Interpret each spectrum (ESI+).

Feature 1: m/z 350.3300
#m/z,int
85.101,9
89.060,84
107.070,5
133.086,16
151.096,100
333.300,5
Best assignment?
Small ions: 89.060 C4H9O2+, 85.101 C6H13+. Often a marker: 89.060 (polyethylene glycol unit); isomers are possible. Retention 662 s.

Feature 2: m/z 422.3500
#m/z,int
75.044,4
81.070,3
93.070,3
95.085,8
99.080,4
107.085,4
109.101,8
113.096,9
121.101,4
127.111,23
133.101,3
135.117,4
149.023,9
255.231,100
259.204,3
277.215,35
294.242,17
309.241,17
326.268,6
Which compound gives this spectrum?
Small ions: 127.111 C8H15O+, 113.096 C7H13O+, 109.101 C8H13+, 95.085 C7H11+. Retention 662 s.

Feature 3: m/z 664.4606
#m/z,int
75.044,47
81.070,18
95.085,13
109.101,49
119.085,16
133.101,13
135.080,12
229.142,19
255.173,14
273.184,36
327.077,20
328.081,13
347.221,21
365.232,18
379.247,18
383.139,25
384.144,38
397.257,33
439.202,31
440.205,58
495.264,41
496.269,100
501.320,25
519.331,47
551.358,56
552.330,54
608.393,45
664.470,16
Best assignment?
Small ions: 135.080 C9H11O+, 119.085 C9H11+, 109.101 C8H13+, 95.085 C7H11+, 81.070 C6H9+, 75.044 C3H7O2+. Retention 660 s.

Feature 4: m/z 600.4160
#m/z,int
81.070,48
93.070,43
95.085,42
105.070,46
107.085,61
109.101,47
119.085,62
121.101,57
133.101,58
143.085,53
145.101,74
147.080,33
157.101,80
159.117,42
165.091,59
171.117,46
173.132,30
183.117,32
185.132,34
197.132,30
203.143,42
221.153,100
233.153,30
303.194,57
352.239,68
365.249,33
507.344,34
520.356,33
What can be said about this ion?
Formula candidates: C36H59NO4P+, score 0.15. Small ions: 173.132 C13H17+, 171.117 C13H15+, 159.117 C12H15+, 157.101 C12H13+, 143.085 C11H11+, 119.085 C9H11+, 109.101 C8H13+, 107.085 C8H11+, 105.070 C8H9+, 95.085 C7H11+, 93.070 C7H9+, 81.070 C6H9+. Retention 663 s.

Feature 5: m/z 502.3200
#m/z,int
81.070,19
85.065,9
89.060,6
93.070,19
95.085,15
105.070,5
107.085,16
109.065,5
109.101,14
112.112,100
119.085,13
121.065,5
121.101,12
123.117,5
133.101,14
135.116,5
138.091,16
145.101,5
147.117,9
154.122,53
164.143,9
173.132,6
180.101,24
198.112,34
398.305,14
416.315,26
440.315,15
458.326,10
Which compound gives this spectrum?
Formula candidates: C26H48NO6S+, score 0.45. Small ions: 173.132 C13H17+, 164.143 C11H18N+, 154.122 C9H16NO+, 147.117 C11H15+, 119.085 C9H11+, 112.112 C7H14N+, 109.101 C8H13+, 107.085 C8H11+, 105.070 C8H9+, 95.085 C7H11+, 93.070 C7H9+, 89.060 C4H9O2+, 85.065 C5H9O+, 81.070 C6H9+. Retention 659 s.

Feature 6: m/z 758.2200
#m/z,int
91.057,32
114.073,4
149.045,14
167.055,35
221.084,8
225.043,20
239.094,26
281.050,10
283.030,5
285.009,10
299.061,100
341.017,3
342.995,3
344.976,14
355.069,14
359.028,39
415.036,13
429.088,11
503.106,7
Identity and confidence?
Likely siloxane background ion. Retention 657 s.

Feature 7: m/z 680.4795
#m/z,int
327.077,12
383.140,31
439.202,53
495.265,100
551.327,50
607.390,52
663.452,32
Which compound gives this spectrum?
Tentatively Tris(2,4-di-tert-butylphenyl)phosphate, CC(C)(C)c1ccc(OP(=O)(Oc2ccc(C(C)(C)C)cc2C(C)(C)C)Oc2ccc(C(C)(C)C)cc2C(C)(C)C)c(C(C)(C)C)c1 (C42H63O4P, [M+NH4]+). Class: Organic phosphoric acids and derivatives. Retention 657 s.
Structure candidates for C42H63O4P [M+NH4]+, most likely first: Tris(2,4-di-tert-butylphenyl)phosphate, CC(C)(C)c1ccc(OP(=O)(Oc2ccc(C(C)(C)C)cc2C(C)(C)C)Oc2ccc(C(C)(C)C)cc2C(C)(C)C)c(C(C)(C)C)c1: 0.53; other: 0.47
Peaks: 327.077 C18H16O4P+; 383.140 C22H24O4P+; 439.202 C26H32O4P+; 495.265 C30H40O4P+; 551.327 C34H48O4P+; 607.390 C38H56O4P+ (C4H11N lost); 663.452 C42H64O4P+ (NH3 lost)

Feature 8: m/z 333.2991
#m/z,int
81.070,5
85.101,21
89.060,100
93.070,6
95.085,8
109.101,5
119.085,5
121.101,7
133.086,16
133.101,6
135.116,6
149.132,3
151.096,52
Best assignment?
[M+H]+ of C19H40O4; a weak lead is 2-[2-(2-tridecoxyethoxy)ethoxy]ethanol, CCCCCCCCCCCCCOCCOCCOCCO or something close to it. Retention 663 s.
Structure candidates for C19H40O4 [M+H]+, most likely first: 2-[2-(2-tridecoxyethoxy)ethoxy]ethanol, CCCCCCCCCCCCCOCCOCCOCCO: 0.18; other: 0.82
Peaks: 81.070 C6H9+; 85.101 C6H13+; 93.070 C7H9+; 95.085 C7H11+; 109.101 C8H13+; 119.085 C9H11+; 135.116 C10H15+; 151.096 C6H15O4+

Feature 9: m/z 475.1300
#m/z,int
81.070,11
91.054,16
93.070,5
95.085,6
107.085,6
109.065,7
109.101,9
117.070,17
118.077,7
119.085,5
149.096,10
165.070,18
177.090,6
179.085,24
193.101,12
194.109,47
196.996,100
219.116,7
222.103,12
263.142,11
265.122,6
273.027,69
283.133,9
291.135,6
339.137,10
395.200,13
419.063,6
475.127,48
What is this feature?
Small ions: 149.096 C10H13O+, 117.070 C9H9+, 109.101 C8H13+, 109.065 C7H9O+, 107.085 C8H11+, 95.085 C7H11+, 93.070 C7H9+, 91.054 C7H7+, 81.070 C6H9+. Often a marker: 91.054 (benzyl or tropylium); isomers are possible. Retention 655 s.

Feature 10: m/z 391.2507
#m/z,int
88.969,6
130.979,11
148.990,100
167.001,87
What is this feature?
Ion C20H39O5S+, likely [M+H]+ of C20H38O5S; structure open. Retention 658 s.
Structure candidates for C20H38O5S [M+H]+, most likely first: CCCCC(CC)COC(=O)CS(=O)CC(=O)OCC(CC)CCCC (in silico): 0.13; bis(2-ethylhexyl) 2-hydroxysulfanylbutanedioate, CCCCC(CC)COC(=O)CC(SO)C(=O)OCC(CC)CCCC: 0.04; other: 0.83
Peaks: 88.969 C2HO2S+; 130.979 C4H3O3S+; 148.990 C4H5O4S+; 167.001 C4H7O5S+

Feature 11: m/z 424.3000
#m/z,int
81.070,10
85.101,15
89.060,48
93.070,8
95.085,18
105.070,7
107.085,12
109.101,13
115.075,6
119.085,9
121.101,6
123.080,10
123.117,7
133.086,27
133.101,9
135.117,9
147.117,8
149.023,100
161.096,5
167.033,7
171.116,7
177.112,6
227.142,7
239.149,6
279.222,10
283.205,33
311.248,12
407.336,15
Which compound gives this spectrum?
Small ions: 171.116 C13H15+, 147.117 C11H15+, 135.117 C10H15+, 123.117 C9H15+, 123.080 C8H11O+, 119.085 C9H11+, 115.075 C6H11O2+, 109.101 C8H13+, 107.085 C8H11+, 105.070 C8H9+, 95.085 C7H11+, 93.070 C7H9+, 89.060 C4H9O2+, 85.101 C6H13+, 81.070 C6H9+. Often a marker: 89.060 (polyethylene glycol unit); isomers are possible. Retention 663 s.

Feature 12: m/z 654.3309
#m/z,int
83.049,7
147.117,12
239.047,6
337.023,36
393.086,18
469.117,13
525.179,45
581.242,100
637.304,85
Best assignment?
Tentatively CC(C)(C)c1ccc(OP2(=O)OCC3(CO2)COP(=O)(Oc2ccc(C(C)(C)C)cc2C(C)(C)C)OC3)c(C(C)(C)C)c1 (C33H50O8P2, [M+NH4]+). Class: Organic phosphoric acids and derivatives. Retention 662 s.
Structure candidates for C33H50O8P2 [M+NH4]+, most likely first: CC(C)(C)c1ccc(OP2(=O)OCC3(CO2)COP(=O)(Oc2ccc(C(C)(C)C)cc2C(C)(C)C)OC3)c(C(C)(C)C)c1: 0.66; other: 0.34
Peaks: 83.049 C5H7O+; 147.117 C11H15+; 239.047 C11H12O4P+; 337.023 C11H15O8P2+; 393.086 C15H23O8P2+; 469.117 C21H27O8P2+; 525.179 C25H35O8P2+; 581.242 C29H43O8P2+ (C4H11N lost); 637.304 C33H51O8P2+ (NH3 lost)

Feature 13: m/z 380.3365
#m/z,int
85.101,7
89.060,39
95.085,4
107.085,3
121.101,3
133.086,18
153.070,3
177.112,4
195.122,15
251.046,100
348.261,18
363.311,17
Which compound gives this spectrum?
Ion formula C20H46NO5+; adduct and structure open. Some main peaks are unassigned, so the spectrum may be mixed. Retention 655 s.

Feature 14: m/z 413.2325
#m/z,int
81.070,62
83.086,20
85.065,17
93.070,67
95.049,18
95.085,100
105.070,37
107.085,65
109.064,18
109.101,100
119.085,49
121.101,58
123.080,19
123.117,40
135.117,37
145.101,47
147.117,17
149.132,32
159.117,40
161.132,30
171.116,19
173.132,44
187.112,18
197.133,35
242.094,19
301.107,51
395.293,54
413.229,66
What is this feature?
Tentative composition C20H38NaO5S+. A better scan would help confirm this. Retention 659 s.
Peaks: 81.070 C6H9+; 83.086 C6H11+; 85.065 C5H9O+; 93.070 C7H9+; 95.049 C6H7O+; 95.085 C7H11+; 105.070 C8H9+; 107.085 C8H11+; 109.064 C7H9O+; 109.101 C8H13+; 119.085 C9H11+; 123.080 C8H11O+; 123.117 C9H15+; 135.117 C10H15+; 147.117 C11H15+; 149.132 C11H17+; 159.117 C12H15+; 161.132 C12H17+; 171.116 C13H15+; 173.132 C13H17+; 187.112 C13H15O+; 301.107 C12H22NaO5S+; 413.229 precursor

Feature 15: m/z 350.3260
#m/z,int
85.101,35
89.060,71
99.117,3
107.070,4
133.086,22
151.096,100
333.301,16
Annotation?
[M+NH4]+ of C19H40O4; a weak lead is 2-[2-(2-tridecoxyethoxy)ethoxy]ethanol, CCCCCCCCCCCCCOCCOCCOCCO or something close to it. Class: Organooxygen compounds. Retention 655 s.
Structure candidates for C19H40O4 [M+NH4]+, most likely first: 2-[2-(2-tridecoxyethoxy)ethoxy]ethanol, CCCCCCCCCCCCCOCCOCCOCCO: 0.57; other: 0.43
Peaks: 85.101 C6H13+; 151.096 C6H15O4+; 333.301 C19H41O4+ (NH3 lost)
